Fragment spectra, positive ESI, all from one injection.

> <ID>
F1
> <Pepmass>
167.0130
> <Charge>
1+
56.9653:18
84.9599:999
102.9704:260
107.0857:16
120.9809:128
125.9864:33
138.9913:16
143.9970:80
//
Reads as inorganic or metal-containing ion. (p = 0.80). RT = 4.6 min

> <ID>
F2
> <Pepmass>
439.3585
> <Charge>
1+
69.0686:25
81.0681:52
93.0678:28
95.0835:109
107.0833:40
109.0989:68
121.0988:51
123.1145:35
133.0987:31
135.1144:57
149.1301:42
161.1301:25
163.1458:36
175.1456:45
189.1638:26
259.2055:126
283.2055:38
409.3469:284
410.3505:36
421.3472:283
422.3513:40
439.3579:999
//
Best ion formula, uncertain: C30H47O2+. A better scan would help confirm this. (p = 0.83). RT = 5.7 min.
Fragment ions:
- 189.1638: C14H21+
- 259.2055: C18H27O+
- 283.2055: C20H27O+
- 409.3469: C29H45O+ (CH2O lost)
- 421.3472: C30H45O+ (H2O lost)
- 439.3579: C30H47O2+ (precursor)

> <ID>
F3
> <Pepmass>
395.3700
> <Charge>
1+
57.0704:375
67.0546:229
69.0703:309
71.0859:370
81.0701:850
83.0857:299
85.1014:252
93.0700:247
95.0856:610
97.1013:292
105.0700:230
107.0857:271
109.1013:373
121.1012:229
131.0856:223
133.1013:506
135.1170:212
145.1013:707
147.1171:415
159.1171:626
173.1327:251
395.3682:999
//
Likely formula C29H50O2 ([M+H-2H2O]+, ion C29H47+). Likely class: Steroids and steroid derivatives. (p = 0.86). RT = 5.7 min.
Fragment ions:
- 57.0704: C4H9+
- 67.0546: C5H7+
- 69.0703: C5H9+
- 71.0859: C5H11+
- 81.0701: C6H9+
- 83.0857: C6H11+
- 85.1014: C6H13+
- 93.0700: C7H9+
- 95.0856: C7H11+
- 97.1013: C7H13+
- 105.0700: C8H9+
- 107.0857: C8H11+
- 109.1013: C8H13+
- 131.0856: C10H11+
- 135.1170: C10H15+
- 145.1013: C11H13+
- 147.1171: C11H15+
- 159.1171: C12H15+
- 173.1327: C13H17+
- 395.3682: C29H47+ (precursor)

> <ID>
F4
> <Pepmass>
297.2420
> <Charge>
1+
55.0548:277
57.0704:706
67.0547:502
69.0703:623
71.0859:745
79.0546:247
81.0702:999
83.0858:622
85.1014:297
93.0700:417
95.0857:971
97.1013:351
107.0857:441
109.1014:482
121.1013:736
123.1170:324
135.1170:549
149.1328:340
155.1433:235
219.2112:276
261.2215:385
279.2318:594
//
Tentatively the lipid FA 18:1;O2 (C18H34O4, [M+H-H2O]+). (p = 0.53). RT = 5.1 min.
Fragment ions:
- 55.0548: C4H7+
- 57.0704: C4H9+
- 67.0547: C5H7+
- 69.0703: C5H9+
- 71.0859: C5H11+
- 79.0546: C6H7+
- 81.0702: C6H9+
- 83.0858: C6H11+
- 85.1014: C6H13+
- 93.0700: C7H9+
- 95.0857: C7H11+
- 97.1013: C7H13+
- 107.0857: C8H11+
- 109.1014: C8H13+
- 123.1170: C9H15+
- 135.1170: C10H15+
- 149.1328: C11H17+
- 155.1433: C10H19O+
- 219.2112: C16H27+ (C2H6O3 lost)
- 261.2215: C18H29O+ (2 H2O lost)
- 279.2318: C18H31O2+ (H2O lost)

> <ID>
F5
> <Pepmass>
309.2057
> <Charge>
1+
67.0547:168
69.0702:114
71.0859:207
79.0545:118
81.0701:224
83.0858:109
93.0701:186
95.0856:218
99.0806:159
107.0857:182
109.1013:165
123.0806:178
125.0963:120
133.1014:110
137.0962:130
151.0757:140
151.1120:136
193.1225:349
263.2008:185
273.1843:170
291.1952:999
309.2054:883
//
Tentatively the lipid FA 18:4;O2 (C18H28O4, [M+H]+). (p = 0.58). RT = 4.8 min.
Fragment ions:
- 67.0547: C5H7+
- 69.0702: C5H9+
- 71.0859: C5H11+
- 79.0545: C6H7+
- 81.0701: C6H9+
- 83.0858: C6H11+
- 93.0701: C7H9+
- 95.0856: C7H11+
- 99.0806: C6H11O+
- 107.0857: C8H11+
- 109.1013: C8H13+
- 137.0962: C9H13O+
- 151.0757: C9H11O2+
- 151.1120: C10H15O+
- 193.1225: C12H17O2+
- 263.2008: C17H27O2+ (CH2O2 lost)
- 273.1843: C18H25O2+ (2 H2O lost)
- 291.1952: C18H27O3+ (H2O lost)
- 309.2054: C18H29O4+ (precursor)

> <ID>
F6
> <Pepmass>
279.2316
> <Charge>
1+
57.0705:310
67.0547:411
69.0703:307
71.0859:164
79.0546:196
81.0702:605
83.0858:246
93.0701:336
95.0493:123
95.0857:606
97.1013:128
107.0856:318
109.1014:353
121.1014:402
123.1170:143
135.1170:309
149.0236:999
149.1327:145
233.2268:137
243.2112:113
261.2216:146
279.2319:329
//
Ion formula C18H31O2+; adduct and structure open. May be an in-source fragment. (p = 1.00). RT = 5.4 min.
Fragment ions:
- 57.0705: C4H9+
- 67.0547: C5H7+
- 69.0703: C5H9+
- 71.0859: C5H11+
- 79.0546: C6H7+
- 81.0702: C6H9+
- 83.0858: C6H11+
- 93.0701: C7H9+
- 95.0493: C6H7O+
- 95.0857: C7H11+
- 97.1013: C7H13+
- 107.0856: C8H11+
- 109.1014: C8H13+
- 123.1170: C9H15+
- 135.1170: C10H15+
- 149.1327: C11H17+
- 233.2268: C17H29+ (CH2O2 lost)
- 243.2112: C18H27+ (2 H2O lost)
- 261.2216: C18H29O+ (H2O lost)
- 279.2319: C18H31O2+ (precursor)

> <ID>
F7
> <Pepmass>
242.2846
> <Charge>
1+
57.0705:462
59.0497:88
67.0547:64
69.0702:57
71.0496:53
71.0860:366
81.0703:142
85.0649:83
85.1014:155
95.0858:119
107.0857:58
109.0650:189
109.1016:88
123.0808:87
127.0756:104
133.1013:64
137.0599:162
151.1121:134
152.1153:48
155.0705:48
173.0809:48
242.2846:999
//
Ion formula C16H36N+; adduct and structure open. RT = 4.6 min

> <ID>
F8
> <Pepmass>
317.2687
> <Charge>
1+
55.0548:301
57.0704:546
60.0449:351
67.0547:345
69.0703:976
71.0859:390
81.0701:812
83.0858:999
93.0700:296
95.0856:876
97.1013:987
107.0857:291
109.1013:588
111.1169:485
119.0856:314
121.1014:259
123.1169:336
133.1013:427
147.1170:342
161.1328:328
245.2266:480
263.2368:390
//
[M+H]+ of C18H36O4; probably 9,10-Dihydroxystearic acid, CCCCCCCCC(O)C(O)CCCCCCCC(=O)O or a near isomer. Likely class: Fatty Acyls. (p = 0.83). RT = 5.0 min.
Fragment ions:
- 55.0548: C4H7+
- 57.0704: C4H9+
- 67.0547: C5H7+
- 69.0703: C5H9+
- 71.0859: C5H11+
- 81.0701: C6H9+
- 83.0858: C6H11+
- 93.0700: C7H9+
- 95.0856: C7H11+
- 97.1013: C7H13+
- 107.0857: C8H11+
- 109.1013: C8H13+
- 111.1169: C8H15+
- 119.0856: C9H11+
- 123.1169: C9H15+
- 147.1170: C11H15+
- 161.1328: C12H17+
- 245.2266: C18H29+ (H8O4 lost)
- 263.2368: C18H31O+ (3 H2O lost)

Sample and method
Source: Homo sapiens
MS platform: Q Exactive
Study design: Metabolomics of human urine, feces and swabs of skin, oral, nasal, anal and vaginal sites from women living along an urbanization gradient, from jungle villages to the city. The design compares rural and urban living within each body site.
Clinical group: healthy
Method: C18 positive ESI, Q Exactive
Extract: ethanol-water (9:1)
Material: nasal cavity
Data set: Amerindians UrbanizationGradient
